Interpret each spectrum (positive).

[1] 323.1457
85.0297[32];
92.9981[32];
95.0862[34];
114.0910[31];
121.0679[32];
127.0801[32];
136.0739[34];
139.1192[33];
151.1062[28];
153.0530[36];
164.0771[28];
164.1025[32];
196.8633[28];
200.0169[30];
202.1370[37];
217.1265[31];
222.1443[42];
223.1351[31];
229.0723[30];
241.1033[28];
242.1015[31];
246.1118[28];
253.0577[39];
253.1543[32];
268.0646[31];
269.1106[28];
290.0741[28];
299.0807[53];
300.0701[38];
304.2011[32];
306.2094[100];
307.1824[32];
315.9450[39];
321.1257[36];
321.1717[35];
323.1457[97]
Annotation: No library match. No confident formula. Fragments with one fitting formula: 95.0862 C7H11+, 85.0297 C4H5O2+. RT = 3.6 min

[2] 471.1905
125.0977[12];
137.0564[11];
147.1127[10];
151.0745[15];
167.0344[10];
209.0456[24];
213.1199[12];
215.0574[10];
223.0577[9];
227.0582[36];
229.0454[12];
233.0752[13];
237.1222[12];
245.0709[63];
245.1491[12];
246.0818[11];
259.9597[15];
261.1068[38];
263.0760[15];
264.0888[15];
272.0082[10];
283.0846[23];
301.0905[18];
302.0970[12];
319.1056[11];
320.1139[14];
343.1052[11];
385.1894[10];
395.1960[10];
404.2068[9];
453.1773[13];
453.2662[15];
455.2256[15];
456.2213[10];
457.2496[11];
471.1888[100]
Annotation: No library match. Candidate ion formulas, none certain: C21H32N2O8P+ (91% of fragment height). Mass differences fit H2O to 453.1773, C3H2O3 to 385.1894. Fragments with one fitting formula: 125.0977 C8H13O+. RT = 4.5 min

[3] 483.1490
85.0279[3];
107.0518[4];
131.0668[3];
133.9068[4];
138.0287[4];
155.0683[6];
161.0656[4];
163.0718[3];
181.0504[100] <C9H9O4+>;
182.0534[14];
183.0511[7] <C5H11O7+>;
195.0738[4];
195.0932[4];
199.0597[15] <C9H11O5+>;
203.0681[5];
207.0604[4];
231.0706[8] <C6H15O9+>;
232.0708[3];
240.8318[4];
241.0760[4];
253.1355[3];
254.0916[4];
255.0560[3];
267.1535[3];
268.1103[3];
283.0804[5] <C13H15O7+>;
283.1540[5] <C15H23O5+ (C7H4O7 lost)>;
307.1232[3];
313.0997[4];
314.2194[3];
325.0949[11] <C15H17O8+ (C7H10O4 lost)>;
342.2256[4];
343.1032[15] <C15H19O9+ (C7H8O3 lost)>;
344.1092[11];
374.0987[3];
385.0839[4]
Annotation: [M+H]+ of C22H26O12; a weak lead is 4-Hydroxy-2-methoxyphenol 1-O-(6-O-syringoyl)glucoside, COc1cc(O)ccc1OC1OC(COC(=O)c2cc(OC)c(O)c(OC)c2)C(O)C(O)C1O or something close to it. Likely class: Tannins. RT = 3.0 min.
Candidates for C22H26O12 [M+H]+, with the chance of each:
  19% 4-Hydroxy-2-methoxyphenol 1-O-(6-O-syringoyl)glucoside, COc1cc(O)ccc1OC1OC(COC(=O)c2cc(OC)c(O)c(OC)c2)C(O)C(O)C1O
  11% COc1cc(OC2OC(COC(=O)c3cc(OC)c(O)c(OC)c3)C(O)C(O)C2O)ccc1O
  70% something else

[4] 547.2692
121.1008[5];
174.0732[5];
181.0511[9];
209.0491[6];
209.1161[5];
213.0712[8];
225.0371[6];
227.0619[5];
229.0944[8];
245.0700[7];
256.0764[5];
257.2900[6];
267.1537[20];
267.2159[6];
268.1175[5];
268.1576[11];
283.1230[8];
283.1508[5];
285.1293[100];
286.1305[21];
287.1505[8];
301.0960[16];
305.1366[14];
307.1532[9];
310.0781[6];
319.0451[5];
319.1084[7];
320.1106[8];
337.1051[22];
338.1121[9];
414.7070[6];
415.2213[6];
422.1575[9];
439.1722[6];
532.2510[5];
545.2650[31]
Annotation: Tentative composition C24H44NaO12+. Another ion of the same compound would help confirm this. RT = 3.1 min

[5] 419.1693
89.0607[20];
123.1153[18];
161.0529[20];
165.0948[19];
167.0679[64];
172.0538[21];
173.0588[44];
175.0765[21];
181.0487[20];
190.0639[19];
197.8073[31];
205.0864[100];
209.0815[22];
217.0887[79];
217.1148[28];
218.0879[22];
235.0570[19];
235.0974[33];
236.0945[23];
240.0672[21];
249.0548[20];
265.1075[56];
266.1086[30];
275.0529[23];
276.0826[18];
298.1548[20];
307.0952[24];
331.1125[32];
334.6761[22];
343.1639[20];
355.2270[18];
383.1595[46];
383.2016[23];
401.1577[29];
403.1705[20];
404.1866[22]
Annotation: [M+H]+ of C22H26O8; best candidate, uncertain: syringaresinol, COc1cc(C2OCC3C(c4cc(OC)c(O)c(OC)c4)OCC23)cc(OC)c1O. Some main peaks are unassigned, so the spectrum may be mixed. RT = 3.8 min

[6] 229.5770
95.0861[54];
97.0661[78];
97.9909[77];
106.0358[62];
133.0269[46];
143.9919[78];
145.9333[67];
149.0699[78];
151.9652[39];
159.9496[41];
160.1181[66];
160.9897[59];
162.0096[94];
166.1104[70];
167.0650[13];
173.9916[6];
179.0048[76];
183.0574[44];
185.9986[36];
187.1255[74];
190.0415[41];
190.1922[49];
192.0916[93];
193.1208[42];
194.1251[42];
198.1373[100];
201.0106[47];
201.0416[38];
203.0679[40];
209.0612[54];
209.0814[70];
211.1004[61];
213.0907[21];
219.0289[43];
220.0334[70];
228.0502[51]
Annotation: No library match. No confident formula. RT = 1.6 min

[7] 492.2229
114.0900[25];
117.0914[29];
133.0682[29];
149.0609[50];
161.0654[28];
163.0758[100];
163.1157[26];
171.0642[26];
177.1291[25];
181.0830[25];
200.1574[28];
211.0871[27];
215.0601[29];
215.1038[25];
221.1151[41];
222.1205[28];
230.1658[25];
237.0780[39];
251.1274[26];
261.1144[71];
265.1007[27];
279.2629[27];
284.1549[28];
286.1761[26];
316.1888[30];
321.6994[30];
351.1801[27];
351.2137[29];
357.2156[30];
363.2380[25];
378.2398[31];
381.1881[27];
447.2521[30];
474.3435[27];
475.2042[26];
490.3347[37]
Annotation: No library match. No confident formula. Mass differences fit C6H8O6 to 316.1888. RT = 5.3 min

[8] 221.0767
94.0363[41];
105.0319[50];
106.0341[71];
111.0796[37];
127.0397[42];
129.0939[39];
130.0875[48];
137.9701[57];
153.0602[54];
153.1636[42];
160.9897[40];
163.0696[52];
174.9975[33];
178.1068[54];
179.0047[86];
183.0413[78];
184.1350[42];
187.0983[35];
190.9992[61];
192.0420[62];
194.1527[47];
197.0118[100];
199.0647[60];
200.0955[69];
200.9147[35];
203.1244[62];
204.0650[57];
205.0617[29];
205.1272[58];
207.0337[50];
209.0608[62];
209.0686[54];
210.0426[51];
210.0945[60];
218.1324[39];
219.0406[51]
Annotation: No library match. No confident formula. RT = 2.4 min

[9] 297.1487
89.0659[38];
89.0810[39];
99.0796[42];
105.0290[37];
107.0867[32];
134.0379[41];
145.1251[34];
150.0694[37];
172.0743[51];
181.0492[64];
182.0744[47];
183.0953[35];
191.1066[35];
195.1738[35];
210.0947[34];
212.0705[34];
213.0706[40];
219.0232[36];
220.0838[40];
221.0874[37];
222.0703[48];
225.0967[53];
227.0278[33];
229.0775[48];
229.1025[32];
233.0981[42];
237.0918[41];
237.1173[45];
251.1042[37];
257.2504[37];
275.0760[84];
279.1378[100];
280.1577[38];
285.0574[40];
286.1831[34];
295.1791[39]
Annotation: Tentative composition C19H21O3+. Some main peaks are unassigned, so the spectrum may be mixed. RT = 3.0 min

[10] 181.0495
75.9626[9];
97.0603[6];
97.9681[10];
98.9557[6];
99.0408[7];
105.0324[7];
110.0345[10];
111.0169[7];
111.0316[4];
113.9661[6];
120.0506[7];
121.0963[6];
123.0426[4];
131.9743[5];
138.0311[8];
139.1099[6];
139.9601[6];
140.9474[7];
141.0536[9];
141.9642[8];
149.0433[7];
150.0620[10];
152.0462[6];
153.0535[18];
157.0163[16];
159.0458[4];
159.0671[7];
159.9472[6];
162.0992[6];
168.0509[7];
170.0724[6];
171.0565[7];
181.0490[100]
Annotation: Tentative composition C9H9O4+. RT = 2.9 min

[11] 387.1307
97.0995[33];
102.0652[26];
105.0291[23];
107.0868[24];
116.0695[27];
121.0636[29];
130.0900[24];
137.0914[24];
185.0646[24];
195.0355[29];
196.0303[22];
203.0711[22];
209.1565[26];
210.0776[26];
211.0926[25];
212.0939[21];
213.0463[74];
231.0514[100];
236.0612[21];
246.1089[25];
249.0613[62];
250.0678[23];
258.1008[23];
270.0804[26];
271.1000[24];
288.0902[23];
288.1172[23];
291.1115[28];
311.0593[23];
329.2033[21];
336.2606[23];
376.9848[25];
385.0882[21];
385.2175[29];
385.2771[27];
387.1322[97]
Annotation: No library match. No confident formula. Mass differences fit C2H8NO4P to 246.1089. Fragments with one fitting formula: 116.0695 C5H10NO2+, 107.0868 C8H11+, 102.0652 C3H8N3O+. RT = 2.8 min

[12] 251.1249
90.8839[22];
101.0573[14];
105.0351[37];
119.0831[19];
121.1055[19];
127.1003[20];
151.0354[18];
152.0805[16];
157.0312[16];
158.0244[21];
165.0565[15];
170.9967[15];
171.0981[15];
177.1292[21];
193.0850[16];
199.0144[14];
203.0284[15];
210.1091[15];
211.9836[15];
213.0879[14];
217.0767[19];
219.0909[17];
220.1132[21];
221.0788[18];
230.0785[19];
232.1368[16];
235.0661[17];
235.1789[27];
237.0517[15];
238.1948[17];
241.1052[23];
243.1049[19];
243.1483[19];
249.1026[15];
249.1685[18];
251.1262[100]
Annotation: Tentative composition C12H20NaO4+. Another ion of the same compound would help confirm this. Some main peaks are unassigned, so the spectrum may be mixed. RT = 3.9 min

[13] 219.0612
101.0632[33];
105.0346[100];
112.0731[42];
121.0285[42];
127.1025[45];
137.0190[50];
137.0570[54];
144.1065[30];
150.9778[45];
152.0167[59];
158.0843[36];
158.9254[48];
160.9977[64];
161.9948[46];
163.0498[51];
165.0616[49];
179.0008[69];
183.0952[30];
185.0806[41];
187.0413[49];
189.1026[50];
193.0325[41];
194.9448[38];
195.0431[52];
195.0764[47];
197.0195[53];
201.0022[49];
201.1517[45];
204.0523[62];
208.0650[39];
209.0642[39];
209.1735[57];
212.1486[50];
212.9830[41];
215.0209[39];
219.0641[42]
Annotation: Tentative composition C10H12NaO4+. Another ion of the same compound would help confirm this. Some main peaks are unassigned, so the spectrum may be mixed. RT = 2.3 min

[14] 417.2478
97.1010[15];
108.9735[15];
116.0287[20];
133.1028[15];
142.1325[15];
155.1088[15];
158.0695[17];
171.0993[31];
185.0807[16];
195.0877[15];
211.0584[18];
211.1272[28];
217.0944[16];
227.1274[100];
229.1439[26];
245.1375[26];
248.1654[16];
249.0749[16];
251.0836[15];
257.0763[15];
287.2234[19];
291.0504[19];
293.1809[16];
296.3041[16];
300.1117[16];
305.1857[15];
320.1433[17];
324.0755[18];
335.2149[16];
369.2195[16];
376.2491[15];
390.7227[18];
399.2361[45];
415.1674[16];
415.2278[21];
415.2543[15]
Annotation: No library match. No confident formula. Mass differences fit H2O to 399.2361. Fragments with one fitting formula: 142.1325 C7H16N3+, 97.1010 C7H13+. RT = 4.8 min

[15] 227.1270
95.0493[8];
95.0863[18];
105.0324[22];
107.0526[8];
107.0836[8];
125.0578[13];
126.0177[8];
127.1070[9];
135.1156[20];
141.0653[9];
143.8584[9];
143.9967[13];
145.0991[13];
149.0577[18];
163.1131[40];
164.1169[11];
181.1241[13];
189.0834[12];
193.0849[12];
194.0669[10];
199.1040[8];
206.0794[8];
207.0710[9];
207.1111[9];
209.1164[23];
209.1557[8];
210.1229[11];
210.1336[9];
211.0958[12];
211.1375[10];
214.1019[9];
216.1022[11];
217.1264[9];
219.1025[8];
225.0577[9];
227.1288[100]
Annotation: Tentative composition C12H19O4+. RT = 3.7 min

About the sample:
Organism or sample type: Homo sapiens
Acquired on: maXis (Bruker Daltonics maXis series)
Study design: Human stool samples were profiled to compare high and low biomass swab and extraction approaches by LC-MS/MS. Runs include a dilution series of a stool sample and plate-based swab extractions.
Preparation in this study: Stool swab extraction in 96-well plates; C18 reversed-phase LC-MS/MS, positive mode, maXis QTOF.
Material: human stool
Data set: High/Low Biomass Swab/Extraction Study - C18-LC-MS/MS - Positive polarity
Keywords: HighBiomass, LowBiomass
